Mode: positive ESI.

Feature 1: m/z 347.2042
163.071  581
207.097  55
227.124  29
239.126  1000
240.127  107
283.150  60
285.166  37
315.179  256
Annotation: [M+H]+ of C13H26N6O5; best candidate, uncertain: COCNc1nc(N(COC)COC)nc(N(COC)COC)n1. tR 140 s.
Structure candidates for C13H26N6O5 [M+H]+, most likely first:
66% COCNc1nc(N(COC)COC)nc(N(COC)COC)n1
34% not listed
Fragment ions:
m/z 315.179 C12H23N6O4+ loss of CH4O
m/z 283.150 C11H19N6O3+ loss of C2H8O2
m/z 239.126 C11H17N3O3+•
m/z 207.097 C7H15N2O5+
m/z 163.071 C5H11N2O4+

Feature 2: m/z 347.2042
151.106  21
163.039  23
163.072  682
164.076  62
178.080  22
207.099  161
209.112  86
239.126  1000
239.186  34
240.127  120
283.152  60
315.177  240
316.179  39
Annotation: [M+H]+ of C13H26N6O5; best candidate, uncertain: COCNc1nc(N(COC)COC)nc(N(COC)COC)n1. Class: Triazines. tR 143 s.
Structure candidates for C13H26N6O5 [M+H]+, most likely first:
68% COCNc1nc(N(COC)COC)nc(N(COC)COC)n1
32% not listed
Fragment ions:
m/z 315.177 C12H23N6O4+ loss of CH4O
m/z 283.152 C11H19N6O3+ loss of C2H8O2
m/z 239.126 C11H17N3O3+•
m/z 209.112 C7H17N2O5+
m/z 207.099 C10H13N3O2+•
m/z 163.072 C6H7N6+

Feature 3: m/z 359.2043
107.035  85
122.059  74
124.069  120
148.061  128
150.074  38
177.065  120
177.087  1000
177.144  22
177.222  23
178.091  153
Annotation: The ion is C14H27N6O5+. Class: Organonitrogen compounds. A better scan would help confirm this. tR 165 s.
Structure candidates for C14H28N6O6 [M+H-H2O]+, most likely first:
30% COCN(CO)c1nc(N(COC)COC)nc(N(COC)COC)n1
70% not listed
Fragment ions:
m/z 177.065 C9H9N2O2+

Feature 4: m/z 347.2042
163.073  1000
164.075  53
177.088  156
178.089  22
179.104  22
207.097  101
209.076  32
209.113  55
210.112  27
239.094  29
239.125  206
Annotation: [M+H]+ of C13H26N6O5; best candidate, uncertain: COCNc1nc(N(COC)COC)nc(N(COC)COC)n1. Class: Triazines. tR 142 s.
Structure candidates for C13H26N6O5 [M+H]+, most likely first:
69% COCNc1nc(N(COC)COC)nc(N(COC)COC)n1
31% not listed
Fragment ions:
m/z 239.125 C11H17N3O3+•
m/z 209.113 C7H17N2O5+
m/z 207.097 C7H15N2O5+
m/z 163.073 C6H7N6+

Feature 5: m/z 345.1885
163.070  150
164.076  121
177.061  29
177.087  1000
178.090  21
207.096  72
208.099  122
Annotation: Ion formula probably C13H25N6O5+. This ion alone may not settle the call. tR 146 s.
Fragment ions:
m/z 207.096 C7H15N2O5+
m/z 163.070 C5H11N2O4+

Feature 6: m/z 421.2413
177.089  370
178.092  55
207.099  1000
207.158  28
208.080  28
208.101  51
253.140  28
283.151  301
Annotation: [M+H]+ of C16H32N6O7, probably COCOCN(COC)c1nc(N(COC)COC)nc(N(COC)COC)n1. Class: Organonitrogen compounds. tR 173 s.
Structure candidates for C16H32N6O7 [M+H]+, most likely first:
75% COCOCN(COC)c1nc(N(COC)COC)nc(N(COC)COC)n1
25% not listed
Fragment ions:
m/z 283.151 C10H23N2O7+
m/z 207.099 C8H11N6O+

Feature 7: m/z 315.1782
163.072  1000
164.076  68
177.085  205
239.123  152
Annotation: No annotation. tR 143 s.

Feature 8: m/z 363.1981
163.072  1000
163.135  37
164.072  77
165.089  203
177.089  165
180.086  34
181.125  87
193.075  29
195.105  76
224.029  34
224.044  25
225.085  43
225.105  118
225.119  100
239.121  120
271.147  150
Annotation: [M+H]+ of C13H26N6O6; a weak lead is COCN(CO)c1nc(N(COC)COC)nc(N(CO)C(C)O)n1 or something close to it. tR 136 s.
Structure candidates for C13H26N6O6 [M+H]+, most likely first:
30% COCN(CO)c1nc(N(CO)COC)nc(N(COC)COC)n1
18% COCN(COC)c1nc(N(CO)CO)nc(N(COC)COC)n1
3% COCN(CO)c1nc(N(COC)COC)nc(N(CO)C(C)O)n1
49% not listed
Fragment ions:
m/z 225.119 C6H17N4O5+
m/z 165.089 C6H9N6+

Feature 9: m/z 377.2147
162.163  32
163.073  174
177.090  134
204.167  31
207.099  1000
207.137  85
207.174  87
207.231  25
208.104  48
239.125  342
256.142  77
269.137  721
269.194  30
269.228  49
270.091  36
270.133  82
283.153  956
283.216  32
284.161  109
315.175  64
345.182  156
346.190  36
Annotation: [M+H]+ of C14H28N6O6; best candidate, uncertain: COCN(CO)c1nc(N(COC)COC)nc(N(COC)COC)n1. tR 146 s.
Structure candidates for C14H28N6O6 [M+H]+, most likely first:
52% COCN(CO)c1nc(N(COC)COC)nc(N(COC)COC)n1
4% COCN(COC)c1nc(N(COC)COC)nc(N(COC)OC)n1
44% not listed
Fragment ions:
m/z 315.175 C12H23N6O4+ loss of C2H6O2
m/z 284.161 C13H22N3O4+ loss of CH7N3O2
m/z 269.137 C12H19N3O4+•
m/z 239.125 C8H19N2O6+
m/z 207.099 C8H11N6O+
m/z 163.073 C6H7N6+

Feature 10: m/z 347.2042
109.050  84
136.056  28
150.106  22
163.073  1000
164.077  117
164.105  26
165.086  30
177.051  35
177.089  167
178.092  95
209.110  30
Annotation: [M+H]+ of C13H26N6O5; best candidate, uncertain: COCNc1nc(N(COC)COC)nc(N(COC)COC)n1. A better scan would help confirm this. tR 140 s.
Structure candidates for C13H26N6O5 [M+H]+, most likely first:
64% COCNc1nc(N(COC)COC)nc(N(COC)COC)n1
36% not listed
Fragment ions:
m/z 177.089 C7H9N6+
m/z 163.073 C6H7N6+

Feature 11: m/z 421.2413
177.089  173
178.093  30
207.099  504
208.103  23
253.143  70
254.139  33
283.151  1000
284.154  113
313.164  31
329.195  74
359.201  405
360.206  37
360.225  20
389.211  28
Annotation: [M+H]+ of C16H32N6O7, probably COCOCN(COC)c1nc(N(COC)COC)nc(N(COC)COC)n1. Class: Organonitrogen compounds. tR 172 s.
Structure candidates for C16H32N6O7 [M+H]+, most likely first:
74% COCOCN(COC)c1nc(N(COC)COC)nc(N(COC)COC)n1
26% not listed
Fragment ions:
m/z 359.201 C14H27N6O5+ from *CN(COC)c1nc(N(COC)COC)nc(N(COC)COC)n1
m/z 207.099 C8H11N6O+

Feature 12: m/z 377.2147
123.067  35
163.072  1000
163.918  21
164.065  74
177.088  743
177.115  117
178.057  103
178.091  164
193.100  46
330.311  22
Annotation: [M+H]+ of C14H28N6O6, probably COCN(CO)c1nc(N(COC)COC)nc(N(COC)COC)n1. tR 146 s.
Structure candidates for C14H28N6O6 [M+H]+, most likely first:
77% COCN(CO)c1nc(N(COC)COC)nc(N(COC)COC)n1
5% COCN(COC)c1nc(N(COC)COC)nc(N(COC)OC)n1
18% not listed
Fragment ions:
m/z 177.115 C11H15NO+•
m/z 177.088 C7H9N6+
m/z 164.065 C4H10N3O4+

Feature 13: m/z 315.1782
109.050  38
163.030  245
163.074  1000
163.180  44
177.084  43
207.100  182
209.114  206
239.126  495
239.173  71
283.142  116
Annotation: Formula candidates: C14H28NaO6+ (59% of fragment height). tR 143 s.

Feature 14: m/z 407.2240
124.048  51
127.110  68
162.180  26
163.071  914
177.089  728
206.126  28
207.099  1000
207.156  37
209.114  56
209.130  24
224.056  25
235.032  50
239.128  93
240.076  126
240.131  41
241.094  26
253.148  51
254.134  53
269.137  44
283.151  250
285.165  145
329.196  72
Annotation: C15H31N6O7+; most likely C15H30N6O7 as [M+H]+. No structure assigned. tR 157 s.
Structure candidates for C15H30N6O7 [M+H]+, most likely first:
49% COCOCN(COC)c1nc(N(CO)COC)nc(N(COC)COC)n1
51% not listed
Fragment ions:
m/z 283.151 C10H23N2O7+
m/z 254.134 C8H20N3O6+
m/z 235.032 C5H7N4O7+
m/z 207.099 C8H11N6O+
m/z 163.071 C5H11N2O4+

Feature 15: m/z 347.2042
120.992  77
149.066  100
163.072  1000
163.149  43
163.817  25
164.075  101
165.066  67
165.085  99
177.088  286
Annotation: [M+H]+ of C13H26N6O5; best candidate, uncertain: COCNc1nc(N(COC)COC)nc(N(COC)COC)n1. A better scan would help confirm this. tR 143 s.
Structure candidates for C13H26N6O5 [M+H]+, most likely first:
64% COCNc1nc(N(COC)COC)nc(N(COC)COC)n1
36% not listed
Fragment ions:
m/z 165.066 C8H9N2O2+
m/z 163.072 C6H7N6+

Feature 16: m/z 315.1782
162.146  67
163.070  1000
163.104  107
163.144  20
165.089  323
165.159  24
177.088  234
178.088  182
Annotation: Ion formula probably C12H23N6O4+. This ion alone may not settle the call. tR 139 s.
Fragment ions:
m/z 177.088 C9H11N3O+•
m/z 163.070 C5H11N2O4+

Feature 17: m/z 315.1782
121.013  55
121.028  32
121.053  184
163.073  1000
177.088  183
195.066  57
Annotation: Ion formula probably C12H23N6O4+. This ion alone may not settle the call. tR 141 s.
Fragment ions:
m/z 177.088 C6H13N2O4+
m/z 163.073 C6H7N6+
m/z 121.053 C7H7NO+•
m/z 121.013 C4HN4O+

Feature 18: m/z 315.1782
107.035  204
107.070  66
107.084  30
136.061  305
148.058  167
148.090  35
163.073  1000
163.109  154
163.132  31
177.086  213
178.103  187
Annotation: Small ions: 107.070 C4H11O3+. tR 143 s.

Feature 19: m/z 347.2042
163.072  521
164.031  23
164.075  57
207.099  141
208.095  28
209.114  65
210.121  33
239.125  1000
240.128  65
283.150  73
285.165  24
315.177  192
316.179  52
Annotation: [M+H]+ of C13H26N6O5; best candidate, uncertain: COCNc1nc(N(COC)COC)nc(N(COC)COC)n1. Class: Triazines. tR 142 s.
Structure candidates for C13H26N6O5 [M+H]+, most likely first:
67% COCNc1nc(N(COC)COC)nc(N(COC)COC)n1
33% not listed
Fragment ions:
m/z 315.177 C12H23N6O4+ loss of CH4O
m/z 283.150 C11H19N6O3+ loss of C2H8O2
m/z 239.125 C11H17N3O3+•
m/z 209.114 C7H17N2O5+
m/z 207.099 C7H15N2O5+
m/z 163.072 C6H7N6+

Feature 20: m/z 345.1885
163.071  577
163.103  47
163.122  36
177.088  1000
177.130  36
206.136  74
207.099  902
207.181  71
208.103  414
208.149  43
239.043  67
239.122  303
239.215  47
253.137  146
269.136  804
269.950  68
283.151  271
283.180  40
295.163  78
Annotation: Ion formula probably C13H25N6O5+. This ion alone may not settle the call. tR 146 s.
Fragment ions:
m/z 283.151 C11H19N6O3+ loss of C2H6O2
m/z 269.136 C10H17N6O3+ loss of C3H8O2
m/z 207.099 C7H15N2O5+
m/z 177.088 C7H9N6+

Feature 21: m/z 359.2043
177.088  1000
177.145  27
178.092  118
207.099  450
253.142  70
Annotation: The ion is C14H27N6O5+. Class: Organonitrogen compounds. tR 165 s.
Structure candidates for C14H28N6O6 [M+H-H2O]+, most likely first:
30% COCN(CO)c1nc(N(COC)COC)nc(N(COC)COC)n1
70% not listed
Fragment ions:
m/z 207.099 C10H13N3O2+•
m/z 177.088 C7H9N6+

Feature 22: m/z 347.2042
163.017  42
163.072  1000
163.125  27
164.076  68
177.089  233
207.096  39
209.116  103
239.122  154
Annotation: [M+H]+ of C13H26N6O5; best candidate, uncertain: COCNc1nc(N(COC)COC)nc(N(COC)COC)n1. tR 140 s.
Structure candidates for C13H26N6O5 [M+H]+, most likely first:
69% COCNc1nc(N(COC)COC)nc(N(COC)COC)n1
31% not listed
Fragment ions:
m/z 177.089 C7H9N6+

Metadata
Species: Salinispora oceanensis
MS platform: 6520 Quadrupole Time-of-Flight LC/MS
Setting: isolation site: Fiji
Medium: A1 medium
Strain: CNT_403
Extract: ethyl acetate
Time: day 12
Study: Salinispora chemotyping project
